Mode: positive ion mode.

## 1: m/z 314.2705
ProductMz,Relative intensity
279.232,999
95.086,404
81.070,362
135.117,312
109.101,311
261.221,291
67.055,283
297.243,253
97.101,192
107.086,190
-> A weak lead: FA 18:2;O, C18H32O3, [M+NH4]+. RT = 722 s.
Peak formulas, by exact mass: m/z 67.055 C5H7+; m/z 81.070 C6H9+; m/z 95.086 C7H11+; m/z 97.101 C7H13+; m/z 107.086 C8H11+; m/z 109.101 C8H13+; m/z 135.117 C10H15+; m/z 261.221 C18H29O+; m/z 279.232 C18H31O2+; m/z 297.243 C18H33O3+

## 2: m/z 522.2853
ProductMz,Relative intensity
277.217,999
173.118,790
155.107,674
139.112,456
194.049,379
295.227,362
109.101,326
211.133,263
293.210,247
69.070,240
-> Ranked ion formulas (unconfirmed): C26H45NNaO6S+ (score 0.09, explains 100%). Small ions: 173.118 C9H17O3+, 155.107 C9H15O2+, 139.112 C9H15O+, 109.101 C8H13+, 69.070 C5H9+. RT = 536 s

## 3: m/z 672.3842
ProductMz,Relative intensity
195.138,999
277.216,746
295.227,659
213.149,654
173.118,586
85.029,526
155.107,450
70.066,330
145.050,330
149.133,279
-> Small ions: 173.118 C9H17O3+, 155.107 C9H15O2+, 149.133 C11H17+, 145.050 C6H9O4+, 85.029 C4H5O2+, 70.066 C4H8N+. RT = 443 s

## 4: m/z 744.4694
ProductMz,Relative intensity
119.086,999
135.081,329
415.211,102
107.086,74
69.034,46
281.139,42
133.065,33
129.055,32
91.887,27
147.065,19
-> Ranked ion formulas (unconfirmed): C42H66NO10+ (score 0.56, explains 80%). If right, neutral C42H65NO10, [M+H]+. Under C42H66NO10+: fragment formulas: 415.211 C24H31O6+, 281.139 C15H21O5+, 135.081 C9H11O+, 119.086 C9H11+, 107.086 C8H11+, 69.034 C4H5O+. RT = 678 s

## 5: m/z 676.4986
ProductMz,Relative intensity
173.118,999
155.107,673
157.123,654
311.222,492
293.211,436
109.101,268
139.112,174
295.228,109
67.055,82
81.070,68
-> Ion formula probably C36H70NO10+. RT = 586 s.
Peak formulas, by exact mass: m/z 67.055 C5H7+; m/z 81.070 C6H9+; m/z 109.101 C8H13+; m/z 139.112 C9H15O+; m/z 155.107 C9H15O2+; m/z 157.123 C9H17O2+; m/z 173.118 C9H17O3+; m/z 293.211 C18H29O3+; m/z 295.228 C18H31O3+; m/z 311.222 C18H31O4+

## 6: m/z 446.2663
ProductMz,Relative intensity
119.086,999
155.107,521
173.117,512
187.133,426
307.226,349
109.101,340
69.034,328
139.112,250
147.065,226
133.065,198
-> Ranked ion formulas (unconfirmed): C22H41NO6P+ (score 0.34, explains 100%). Small ions: 173.117 C9H17O3+, 155.107 C9H15O2+, 139.112 C9H15O+, 119.086 C9H11+, 109.101 C8H13+, 69.034 C4H5O+. RT = 620 s

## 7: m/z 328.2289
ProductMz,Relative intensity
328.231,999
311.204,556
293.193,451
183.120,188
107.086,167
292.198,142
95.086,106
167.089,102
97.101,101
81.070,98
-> Ion formula probably C18H34NO2S+. RT = 493 s.
Peak formulas, by exact mass: m/z 81.070 C6H9+; m/z 95.086 C7H11+; m/z 97.101 C7H13+; m/z 107.086 C8H11+; m/z 167.089 C10H15S+; m/z 183.120 C11H19S+; m/z 293.193 C18H29OS+; m/z 311.204 C18H31O2S+; m/z 328.231 C18H34NO2S+ (precursor)

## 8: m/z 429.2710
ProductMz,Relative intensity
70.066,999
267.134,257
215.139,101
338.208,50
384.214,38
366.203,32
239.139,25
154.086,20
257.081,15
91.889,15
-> Ion formula probably C20H37N4O6+. RT = 480 s.
Peak formulas, by exact mass: m/z 70.066 C4H8N+; m/z 215.139 C10H19N2O3+; m/z 267.134 C13H19N2O4+; m/z 338.208 C17H28N3O4+

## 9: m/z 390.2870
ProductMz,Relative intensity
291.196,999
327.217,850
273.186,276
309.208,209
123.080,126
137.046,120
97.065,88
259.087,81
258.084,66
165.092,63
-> Small ions: 165.092 C10H13O2+, 137.046 C5H5N4O+, 123.080 C8H11O+, 97.065 C6H9O+. RT = 501 s

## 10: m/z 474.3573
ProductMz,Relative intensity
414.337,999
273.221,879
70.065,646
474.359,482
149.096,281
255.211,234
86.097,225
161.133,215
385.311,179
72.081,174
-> Ion formula probably C29H48NO4+. RT = 422 s.
Peak formulas, by exact mass: m/z 70.065 C4H8N+; m/z 72.081 C4H10N+; m/z 86.097 C5H12N+; m/z 149.096 C10H13O+; m/z 161.133 C12H17+; m/z 255.211 C19H27+; m/z 273.221 C19H29O+; m/z 385.311 C26H41O2+; m/z 414.337 C27H44NO2+; m/z 474.359 C29H48NO4+ (precursor)

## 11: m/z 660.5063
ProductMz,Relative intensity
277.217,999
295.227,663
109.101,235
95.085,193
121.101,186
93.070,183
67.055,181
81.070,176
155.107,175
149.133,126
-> Ranked ion formulas (unconfirmed): C36H70NO9+ (score 0.46, explains 100%). Small ions: 155.107 C9H15O2+, 149.133 C11H17+, 121.101 C9H13+, 109.101 C8H13+, 95.085 C7H11+, 93.070 C7H9+, 81.070 C6H9+, 67.055 C5H7+. RT = 693 s

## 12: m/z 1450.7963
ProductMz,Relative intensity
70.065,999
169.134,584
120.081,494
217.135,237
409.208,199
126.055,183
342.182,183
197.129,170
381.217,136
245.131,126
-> Small ions: 169.134 C9H17N2O+, 126.055 C6H8NO2+, 120.081 C8H10N+, 70.065 C4H8N+. RT = 496 s

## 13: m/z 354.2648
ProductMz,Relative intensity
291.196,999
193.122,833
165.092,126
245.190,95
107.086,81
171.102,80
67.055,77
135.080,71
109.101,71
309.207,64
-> Likely formula C20H32O4 ([M+NH4]+, ion C20H36NO4+). RT = 701 s.
Peak formulas, by exact mass: m/z 67.055 C5H7+; m/z 107.086 C8H11+; m/z 109.101 C8H13+; m/z 135.080 C9H11O+; m/z 165.092 C10H13O2+; m/z 171.102 C9H15O3+; m/z 193.122 C12H17O2+; m/z 245.190 C17H25O+; m/z 291.196 C18H27O3+; m/z 309.207 C18H29O4+

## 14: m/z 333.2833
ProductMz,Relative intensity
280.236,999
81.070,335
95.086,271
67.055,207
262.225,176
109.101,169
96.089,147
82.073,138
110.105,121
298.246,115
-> Composition C18H38NO4+; not identified further. What was isolated is the M+1 isotope of that ion. RT = 676 s

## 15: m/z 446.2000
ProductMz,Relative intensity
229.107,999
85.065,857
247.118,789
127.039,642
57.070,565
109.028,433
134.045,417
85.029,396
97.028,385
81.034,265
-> Ranked ion formulas (unconfirmed): C18H33NNaO10+ (score 0.15, explains 96%). Small ions: 127.039 C6H7O3+, 109.028 C6H5O2+, 97.028 C5H5O2+, 85.065 C5H9O+, 85.029 C4H5O2+, 81.034 C5H5O+, 57.070 C4H9+. RT = 461 s

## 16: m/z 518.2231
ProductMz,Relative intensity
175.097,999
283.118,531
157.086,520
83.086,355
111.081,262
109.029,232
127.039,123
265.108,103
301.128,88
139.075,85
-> Ranked ion formulas (unconfirmed): C23H36NO12+ (score 0.90, explains 98%). If right, neutral C23H32O12, [M+NH4]+. Under C23H36NO12+: main product ions: 301.128 C14H21O7+, 283.118 C14H19O6+, 265.108 C14H17O5+, 175.097 C8H15O4+, 157.086 C8H13O3+, 139.075 C8H11O2+, 127.039 C6H7O3+, 111.081 C7H11O+, 109.029 C6H5O2+, 83.086 C6H11+. RT = 433 s

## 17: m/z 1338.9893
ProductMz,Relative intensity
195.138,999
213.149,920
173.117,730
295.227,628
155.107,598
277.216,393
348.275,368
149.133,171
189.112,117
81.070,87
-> Small ions: 173.117 C9H17O3+, 155.107 C9H15O2+, 149.133 C11H17+, 81.070 C6H9+. RT = 548 s

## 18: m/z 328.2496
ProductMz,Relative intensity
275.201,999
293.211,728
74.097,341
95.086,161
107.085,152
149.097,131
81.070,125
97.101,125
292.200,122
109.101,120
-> Ranked ion formulas (unconfirmed): C18H34NO4+ (score 0.48, explains 96%). Neutral losses: H2O + NH3 to 293.211. Small ions: 109.101 C8H13+, 107.085 C8H11+, 97.101 C7H13+, 95.086 C7H11+, 81.070 C6H9+, 74.097 C4H12N+. RT = 606 s

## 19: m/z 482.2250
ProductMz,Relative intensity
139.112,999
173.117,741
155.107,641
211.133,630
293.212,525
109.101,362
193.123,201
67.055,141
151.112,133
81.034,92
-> Ranked ion formulas (unconfirmed): C20H36NO12+ (score 0.25, explains 97%). Small ions: 173.117 C9H17O3+, 155.107 C9H15O2+, 151.112 C10H15O+, 139.112 C9H15O+, 109.101 C8H13+, 81.034 C5H5O+, 67.055 C5H7+. RT = 484 s

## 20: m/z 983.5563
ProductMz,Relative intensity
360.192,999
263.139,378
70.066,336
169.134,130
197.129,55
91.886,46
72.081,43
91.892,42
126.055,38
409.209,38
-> Ion formula probably C48H75N10O12+. This ion alone may not settle the call. RT = 478 s.
Peak formulas, by exact mass: m/z 70.066 C4H8N+; m/z 72.081 C4H10N+; m/z 169.134 C9H17N2O+; m/z 197.129 C10H17N2O2+; m/z 263.139 C14H19N2O3+

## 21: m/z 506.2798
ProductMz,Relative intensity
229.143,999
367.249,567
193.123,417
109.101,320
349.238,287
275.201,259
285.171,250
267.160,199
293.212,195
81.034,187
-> Ranked ion formulas (unconfirmed): C24H46NO6P2+ (score 0.37, explains 100%); C24H44NO8S+ (score 0.09, explains 100%). Small ions: 109.101 C8H13+, 81.034 C5H5O+. RT = 450 s

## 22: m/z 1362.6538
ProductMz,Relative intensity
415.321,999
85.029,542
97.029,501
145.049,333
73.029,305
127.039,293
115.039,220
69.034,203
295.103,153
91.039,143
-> Small ions: 127.039 C6H7O3+, 115.039 C5H7O3+, 97.029 C5H5O2+, 91.039 C3H7O3+, 85.029 C4H5O2+, 73.029 C3H5O2+, 69.034 C4H5O+. RT = 438 s

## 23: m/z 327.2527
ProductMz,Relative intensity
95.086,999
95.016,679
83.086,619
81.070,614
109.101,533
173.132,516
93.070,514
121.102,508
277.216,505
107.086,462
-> Likely formula C19H34O4 ([M+H]+, ion C19H35O4+). RT = 700 s.
Peak formulas, by exact mass: m/z 81.070 C6H9+; m/z 83.086 C6H11+; m/z 93.070 C7H9+; m/z 95.086 C7H11+; m/z 107.086 C8H11+; m/z 109.101 C8H13+; m/z 121.102 C9H13+; m/z 173.132 C13H17+; m/z 277.216 C18H29O2+

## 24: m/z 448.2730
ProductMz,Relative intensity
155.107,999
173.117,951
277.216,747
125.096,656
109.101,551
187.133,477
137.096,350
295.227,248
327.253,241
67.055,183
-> Ion formula probably C22H42NO6S+. RT = 539 s.
Peak formulas, by exact mass: m/z 67.055 C5H7+; m/z 109.101 C8H13+; m/z 125.096 C8H13O+; m/z 137.096 C9H13O+; m/z 155.107 C9H15O2+; m/z 173.117 C9H17O3+; m/z 187.133 C10H19O3+; m/z 277.216 C18H29O2+; m/z 295.227 C18H31O3+; m/z 327.253 C19H35O4+

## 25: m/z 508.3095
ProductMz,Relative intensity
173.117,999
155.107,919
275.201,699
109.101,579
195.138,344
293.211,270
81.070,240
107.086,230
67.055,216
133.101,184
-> Ion formula probably C24H46NO10+. RT = 462 s.
Peak formulas, by exact mass: m/z 67.055 C5H7+; m/z 81.070 C6H9+; m/z 107.086 C8H11+; m/z 109.101 C8H13+; m/z 133.101 C10H13+; m/z 155.107 C9H15O2+; m/z 173.117 C9H17O3+; m/z 195.138 C12H19O2+; m/z 275.201 C18H27O2+

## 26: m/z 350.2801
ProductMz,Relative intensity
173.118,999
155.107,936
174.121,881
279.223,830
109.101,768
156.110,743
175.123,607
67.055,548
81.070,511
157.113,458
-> Small ions: 155.107 C9H15O2+, 109.101 C8H13+, 81.070 C6H9+, 67.055 C5H7+. RT = 545 s

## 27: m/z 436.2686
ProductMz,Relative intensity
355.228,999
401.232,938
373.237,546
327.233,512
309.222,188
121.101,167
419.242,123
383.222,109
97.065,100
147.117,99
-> Tentatively CC(C)C1=CC23CCC4C(C)(C(=O)O)CCCC4(C)C2CC1C(C(=O)O)C3C(=O)O or a related isomer (C24H34O6, [M+NH4]+). RT = 659 s.
Peak formulas, by exact mass: m/z 97.065 C6H9O+; m/z 121.101 C9H13+; m/z 147.117 C11H15+; m/z 309.222 C22H29O+; m/z 327.233 C22H31O2+; m/z 355.228 C23H31O3+; m/z 373.237 C23H33O4+; m/z 383.222 C24H31O4+; m/z 401.232 C24H33O5+; m/z 419.242 C24H35O6+
Structure candidates for C24H34O6 [M+NH4]+, most likely first: CC(C)C1=CC23CCC4C(C)(C(=O)O)CCCC4(C)C2CC1C(C(=O)O)C3C(=O)O (0.36); CC(C)C1=CC23CCC4C(C)(C(=O)O)CCCC4(C)C2CC1C(OC=O)C3C(=O)O (0.06); CC(C)C12C=C3C(CC4C(C)(C(=O)O)CCCC4(C)C3CC1)C(C(=O)O)C2C(=O)O (0.04); other (0.54)

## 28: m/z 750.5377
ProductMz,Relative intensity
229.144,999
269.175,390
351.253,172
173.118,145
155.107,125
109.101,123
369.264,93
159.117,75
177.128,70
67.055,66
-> Ranked ion formulas (unconfirmed): C39H76NO12+ (score 0.65, explains 100%). Under C39H76NO12+: fragments: 369.264 C21H37O5+, 351.253 C21H35O4+, 269.175 C15H25O4+, 229.144 C12H21O4+, 177.128 C12H17O+, 173.118 C9H17O3+, 159.117 C12H15+, 155.107 C9H15O2+, 109.101 C8H13+, 67.055 C5H7+. RT = 518 s

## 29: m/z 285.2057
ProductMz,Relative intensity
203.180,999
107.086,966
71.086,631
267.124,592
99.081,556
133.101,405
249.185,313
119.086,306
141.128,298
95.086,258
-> Likely formula C16H28O4 ([M+H]+, ion C16H29O4+). RT = 530 s.
Peak formulas, by exact mass: m/z 71.086 C5H11+; m/z 95.086 C7H11+; m/z 99.081 C6H11O+; m/z 107.086 C8H11+; m/z 119.086 C9H11+; m/z 133.101 C10H13+; m/z 141.128 C9H17O+; m/z 203.180 C15H23+; m/z 249.185 C16H25O2+

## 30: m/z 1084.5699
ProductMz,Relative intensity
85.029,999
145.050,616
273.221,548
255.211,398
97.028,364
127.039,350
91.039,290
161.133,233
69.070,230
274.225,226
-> Ion formula probably C54H86NO21+. RT = 455 s.
Peak formulas, by exact mass: m/z 69.070 C5H9+; m/z 85.029 C4H5O2+; m/z 91.039 C3H7O3+; m/z 97.028 C5H5O2+; m/z 127.039 C6H7O3+; m/z 145.050 C6H9O4+; m/z 161.133 C12H17+; m/z 255.211 C19H27+; m/z 273.221 C19H29O+

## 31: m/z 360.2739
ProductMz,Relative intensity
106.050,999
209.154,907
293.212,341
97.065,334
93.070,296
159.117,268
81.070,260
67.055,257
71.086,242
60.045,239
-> Likely formula C19H37NO5 ([M+H]+, ion C19H38NO5+). RT = 643 s.
Peak formulas, by exact mass: m/z 60.045 C2H6NO+; m/z 67.055 C5H7+; m/z 71.086 C5H11+; m/z 81.070 C6H9+; m/z 93.070 C7H9+; m/z 97.065 C6H9O+; m/z 106.050 C3H8NO3+; m/z 159.117 C12H15+; m/z 293.212 C18H29O3+

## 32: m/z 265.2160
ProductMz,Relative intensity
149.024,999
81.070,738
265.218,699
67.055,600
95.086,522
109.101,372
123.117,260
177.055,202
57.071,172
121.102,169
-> Composition C17H29O2+; not identified further. Class: Fatty Acyls. RT = 681 s.
Peak formulas, by exact mass: m/z 57.071 C4H9+; m/z 67.055 C5H7+; m/z 81.070 C6H9+; m/z 95.086 C7H11+; m/z 109.101 C8H13+; m/z 121.102 C9H13+; m/z 123.117 C9H15+; m/z 265.218 C17H29O2+ (precursor)

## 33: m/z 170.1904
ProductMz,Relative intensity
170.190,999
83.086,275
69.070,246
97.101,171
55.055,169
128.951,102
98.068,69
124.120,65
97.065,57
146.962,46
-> Ion formula probably C11H24N+. The call may need more than this one scan. RT = 493 s.
Peak formulas, by exact mass: m/z 55.055 C4H7+; m/z 69.070 C5H9+; m/z 83.086 C6H11+; m/z 97.101 C7H13+; m/z 170.190 C11H24N+ (precursor)

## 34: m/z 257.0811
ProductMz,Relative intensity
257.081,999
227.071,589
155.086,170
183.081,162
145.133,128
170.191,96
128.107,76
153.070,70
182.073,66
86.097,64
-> Neutral losses: CH2O to 227.071, C2H2O3 to 183.081. Small ions: 155.086 C12H11+, 86.097 C5H12N+. RT = 490 s

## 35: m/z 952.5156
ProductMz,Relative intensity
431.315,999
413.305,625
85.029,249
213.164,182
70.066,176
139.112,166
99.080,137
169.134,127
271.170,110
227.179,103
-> Small ions: 169.134 C9H17N2O+, 139.112 C9H15O+, 99.080 C6H11O+, 85.029 C4H5O2+, 70.066 C4H8N+. RT = 444 s

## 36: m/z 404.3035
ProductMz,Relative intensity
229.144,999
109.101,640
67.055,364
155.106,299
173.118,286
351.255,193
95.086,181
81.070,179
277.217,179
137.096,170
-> Small ions: 173.118 C9H17O3+, 137.096 C9H13O+, 109.101 C8H13+, 95.086 C7H11+, 81.070 C6H9+, 67.055 C5H7+. RT = 644 s

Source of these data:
Source given for the study: 818|Bacteroides thetaiotaomicron
Mass spectrometer: Q Exactive
Medium: PSB
Extract: C18 SPE, methanol-water (1:1)
Method: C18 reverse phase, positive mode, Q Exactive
Time: 72 h
Treatment: Tomato extract
Project: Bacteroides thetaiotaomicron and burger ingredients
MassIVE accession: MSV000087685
